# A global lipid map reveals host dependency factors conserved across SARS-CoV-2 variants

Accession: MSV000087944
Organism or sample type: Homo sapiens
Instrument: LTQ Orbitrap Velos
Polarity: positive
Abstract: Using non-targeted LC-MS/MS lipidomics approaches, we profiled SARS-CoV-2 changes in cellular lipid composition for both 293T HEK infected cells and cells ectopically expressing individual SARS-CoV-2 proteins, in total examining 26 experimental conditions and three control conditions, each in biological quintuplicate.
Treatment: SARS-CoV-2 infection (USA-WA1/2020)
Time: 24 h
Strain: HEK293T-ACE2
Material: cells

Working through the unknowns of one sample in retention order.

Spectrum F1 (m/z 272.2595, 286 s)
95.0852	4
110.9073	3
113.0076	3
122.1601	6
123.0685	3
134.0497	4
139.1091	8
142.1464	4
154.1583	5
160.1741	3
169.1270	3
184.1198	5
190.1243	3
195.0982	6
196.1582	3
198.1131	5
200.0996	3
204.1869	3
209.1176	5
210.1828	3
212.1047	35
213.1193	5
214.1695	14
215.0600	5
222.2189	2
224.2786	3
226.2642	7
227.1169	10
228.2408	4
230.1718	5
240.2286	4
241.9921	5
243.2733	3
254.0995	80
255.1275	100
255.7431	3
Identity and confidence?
Ion formula probably C16H34NO2+. Much of the strong signal is not assigned to this ion.

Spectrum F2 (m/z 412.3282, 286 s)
113.1329	6	C8H17+
117.0917	6	C6H13O2+
133.0866	100	C6H13O3+
157.1596	9	C10H21O+
177.1131	31	C8H17O4+
195.1244	5	C8H19O5+
201.1861	17	C12H25O2+
221.1395	4
239.1501	5	C10H23O6+ loss of C10H23NO
245.2124	6
283.1767	20	C12H27O7+ loss of C8H19N
288.2311	4
349.2847	3
351.2763	3
395.3022	17	C20H43O7+ loss of NH3
What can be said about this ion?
Tentatively CCCCCCCCOCCOCCOCCOCCOCCOCCO (C20H42O7, [M+NH4]+). Class: Organooxygen compounds. Confidence 0.54.
Candidates for C20H42O7 [M+NH4]+, with the chance of each: CCCCCCCCOCCOCCOCCOCCOCCOCCO: 0.54; other: 0.46

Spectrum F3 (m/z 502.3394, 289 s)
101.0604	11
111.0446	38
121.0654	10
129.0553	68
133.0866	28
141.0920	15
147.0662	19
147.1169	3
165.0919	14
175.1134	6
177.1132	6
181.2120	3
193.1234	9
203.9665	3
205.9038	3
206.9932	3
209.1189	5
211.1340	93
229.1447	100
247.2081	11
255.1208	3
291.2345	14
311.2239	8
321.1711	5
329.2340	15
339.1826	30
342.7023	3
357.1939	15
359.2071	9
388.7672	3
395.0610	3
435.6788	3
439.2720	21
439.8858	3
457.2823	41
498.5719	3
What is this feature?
Mass differences fit C2H7N to 457.2823. Tentative formulas, best first: C26H48NO8+ 0.67. Assuming C26H48NO8+: peaks explained: 457.2823 C24H41O8+, 439.2720 C24H39O7+, 359.2071 C18H31O7+, 329.2340 C18H33O5+, 311.2239 C18H31O4+, 229.1447 C12H21O4+, 211.1340 C12H19O3+, 209.1189 C12H17O3+, 193.1234 C12H17O2+, 177.1132 C8H17O4+, 175.1134 C12H15O+, 165.0919 C10H13O2+, 147.0662 C6H11O4+, 141.0920 C8H13O2+, 133.0866 C6H13O3+, 129.0553 C6H9O3+, 121.0654 C8H9O+, 111.0446 C6H7O2+, 101.0604 C5H9O2+.

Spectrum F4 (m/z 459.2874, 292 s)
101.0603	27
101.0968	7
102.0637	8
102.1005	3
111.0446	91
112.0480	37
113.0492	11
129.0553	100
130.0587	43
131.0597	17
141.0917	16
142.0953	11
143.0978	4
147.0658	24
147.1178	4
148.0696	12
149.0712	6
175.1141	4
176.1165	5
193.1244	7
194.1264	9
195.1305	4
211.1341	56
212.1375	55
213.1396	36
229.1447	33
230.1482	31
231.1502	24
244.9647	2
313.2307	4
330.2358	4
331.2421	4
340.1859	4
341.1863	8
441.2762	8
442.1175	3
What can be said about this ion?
Fragments with one fitting formula: 147.0658 C6H11O4+, 141.0917 C8H13O2+, 129.0553 C6H9O3+, 111.0446 C6H7O2+, 101.0968 C6H13O+, 101.0603 C5H9O2+.

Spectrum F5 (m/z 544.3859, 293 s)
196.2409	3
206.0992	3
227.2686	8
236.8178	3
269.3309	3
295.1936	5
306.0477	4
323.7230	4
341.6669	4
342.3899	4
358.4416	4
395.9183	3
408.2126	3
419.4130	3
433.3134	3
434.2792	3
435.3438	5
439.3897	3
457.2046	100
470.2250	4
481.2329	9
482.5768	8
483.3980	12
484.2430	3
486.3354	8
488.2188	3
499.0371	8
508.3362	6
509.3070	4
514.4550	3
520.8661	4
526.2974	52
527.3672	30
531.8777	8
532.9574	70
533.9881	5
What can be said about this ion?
Ion formula probably C29H54NO8+. This scan alone may not settle the call. Much of the strong signal is not assigned to this ion.

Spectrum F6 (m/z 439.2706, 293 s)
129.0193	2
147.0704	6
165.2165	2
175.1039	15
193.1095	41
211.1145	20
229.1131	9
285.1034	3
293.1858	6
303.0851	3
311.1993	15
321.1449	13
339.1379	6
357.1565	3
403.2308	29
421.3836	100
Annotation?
The ion is C24H39O7+. This scan alone may not settle the call. Much of the strong signal is not assigned to this ion.

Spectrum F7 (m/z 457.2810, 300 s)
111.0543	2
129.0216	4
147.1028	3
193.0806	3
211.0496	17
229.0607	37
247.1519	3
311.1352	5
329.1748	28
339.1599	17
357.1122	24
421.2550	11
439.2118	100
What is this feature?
Ion formula probably C24H41O8+. This scan alone may not settle the call. Much of the strong signal is not assigned to this ion.

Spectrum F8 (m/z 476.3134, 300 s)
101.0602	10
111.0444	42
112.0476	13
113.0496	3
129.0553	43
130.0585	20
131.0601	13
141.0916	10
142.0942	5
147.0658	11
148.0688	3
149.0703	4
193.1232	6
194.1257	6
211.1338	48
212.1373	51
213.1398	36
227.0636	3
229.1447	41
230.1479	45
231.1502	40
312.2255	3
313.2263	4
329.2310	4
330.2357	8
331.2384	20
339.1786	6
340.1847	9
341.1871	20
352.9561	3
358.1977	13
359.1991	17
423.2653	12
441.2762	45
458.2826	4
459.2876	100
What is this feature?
Ion formula probably C24H44NO8+. The selected precursor is its M+2 isotope peak.

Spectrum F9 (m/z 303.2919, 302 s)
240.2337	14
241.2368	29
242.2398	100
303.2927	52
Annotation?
Ion formula probably C17H37N2O2+. The selected precursor is its M+2 isotope peak.

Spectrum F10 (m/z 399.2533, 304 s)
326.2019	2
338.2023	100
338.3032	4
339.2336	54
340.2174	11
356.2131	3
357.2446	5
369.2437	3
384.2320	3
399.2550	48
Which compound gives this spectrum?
Mass differences fit C2H4O2 to 339.2336. Tentative formulas, best first: C17H39N2O6S+ 0.11.

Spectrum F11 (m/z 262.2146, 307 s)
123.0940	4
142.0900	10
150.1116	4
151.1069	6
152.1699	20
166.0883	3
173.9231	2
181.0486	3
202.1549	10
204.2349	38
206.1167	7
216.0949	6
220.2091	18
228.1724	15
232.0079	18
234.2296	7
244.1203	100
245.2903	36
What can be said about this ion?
Ion formula probably C15H29NNaO+. Another ion of the same compound would help confirm this. Much of the strong signal is not assigned to this ion.

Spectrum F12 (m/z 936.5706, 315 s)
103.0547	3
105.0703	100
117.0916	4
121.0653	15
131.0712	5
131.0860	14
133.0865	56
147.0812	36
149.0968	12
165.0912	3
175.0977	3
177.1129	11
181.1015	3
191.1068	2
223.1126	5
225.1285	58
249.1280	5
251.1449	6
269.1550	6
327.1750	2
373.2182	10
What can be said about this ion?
Fragments with one fitting formula: 149.0968 C10H13O+, 133.0865 C6H13O3+, 131.0860 C10H11+, 131.0712 C6H11O3+, 121.0653 C8H9O+, 105.0703 C8H9+.

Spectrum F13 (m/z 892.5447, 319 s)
103.0549	2
105.0705	100	C8H9+
117.0918	4
121.0655	16	C8H9O+
131.0716	4	C6H11O3+
131.0863	12	C10H11+
133.0867	59
147.0813	39	C10H11O+
149.0970	15	C10H13O+
165.0925	2
175.0975	3
177.1132	12
181.1021	3
191.1081	2
223.1136	4	C16H15O+
225.1288	57	C16H17O+
249.1293	7	C18H17O+
251.1451	6	C18H19O+
269.1553	7	C18H21O2+
327.1764	2
373.2181	8	C26H29O2+
Which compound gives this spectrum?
Ion formula probably C48H78NO14+. Confidence 0.59.
Candidates for C48H74O14 [M+NH4]+, with the chance of each: CC(c1ccccc1)c1ccc(OCCOCCOCCOCCOCCOCCOCCOCCOCCOCCOCCOCCOCCO)c(C(C)c2ccccc2)c1: 0.23; other: 0.77

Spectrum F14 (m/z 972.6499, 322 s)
113.0604	3
117.0915	6	C6H13O2+
121.0653	24	C8H9O+
131.0708	11	C6H11O3+
133.0865	100	C6H13O3+
135.0813	3
147.0812	18	C10H11O+
149.0967	10	C10H13O+
159.1030	3
163.1127	5	C11H15O+
165.0918	16	C10H13O2+
167.1077	3
173.0974	2
175.0977	7	C8H15O4+
177.1131	22	C8H17O4+
191.1077	7	C12H15O2+
193.1240	3
209.1186	4
211.1335	5	C12H19O3+
221.1403	3
231.1752	2
233.1910	65	C16H25O+
235.1345	3
247.2073	3
259.2071	9	C18H27O+
275.2374	5	C19H31O+
277.2177	73	C18H29O2+
321.2436	3
Best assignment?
Ion C48H94NO18+, likely [M+NH4]+ of C48H90O18; structure open. Confidence 0.71.
Candidates for C48H90O18 [M+NH4]+, with the chance of each: CC(C)(C)CC(C)(C)c1ccc(OCCOCCOCCOCCOCCOCCOCCOCCOCCOCCOCCOCCOCCOCCOCCOCCOCCO)cc1: 0.20; CCCCCCCCc1ccc(OCCOCCOCCOCCOCCOCCOCCOCCOCCOCCOCCOCCOCCOCCOCCOCCOCCO)cc1: 0.18; other: 0.62

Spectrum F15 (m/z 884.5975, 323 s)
117.0918	5	C6H13O2+
121.0655	18	C8H9O+
131.0710	12	C6H11O3+
133.0867	100	C6H13O3+
135.0809	2
147.0813	17	C10H11O+
149.0969	6	C10H13O+
163.0763	2
163.1129	4
165.0919	19	C10H13O2+
167.1077	3
175.0978	7	C8H15O4+
177.1133	23	C8H17O4+
191.1079	5	C12H15O2+
193.1231	4	C12H17O2+
209.1183	6	C12H17O3+
211.1334	3
221.1390	3
231.1757	2
233.1913	62	C16H25O+
235.1346	3
247.2070	2
255.1614	2
259.2071	8	C18H27O+
275.2392	4
277.2178	80	C18H29O2+
303.2343	3
321.2439	4
What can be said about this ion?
Ion C44H86NO16+, likely [M+NH4]+ of C44H82O16; structure open. Confidence 0.72.
Candidates for C44H82O16 [M+NH4]+, with the chance of each: CC(C)(C)CC(C)(C)c1ccc(OCCOCCOCCOCCOCCOCCOCCOCCOCCOCCOCCOCCOCCOCCOCCO)cc1: 0.42; CCCCCCCCc1ccc(OCCOCCOCCOCCOCCOCCOCCOCCOCCOCCOCCOCCOCCOCCOCCO)cc1: 0.12; other: 0.46

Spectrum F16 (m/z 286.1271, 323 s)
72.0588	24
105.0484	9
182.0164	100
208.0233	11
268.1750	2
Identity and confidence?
The ion is C17H20NOS+. This scan alone may not settle the call. Much of the strong signal is not assigned to this ion.
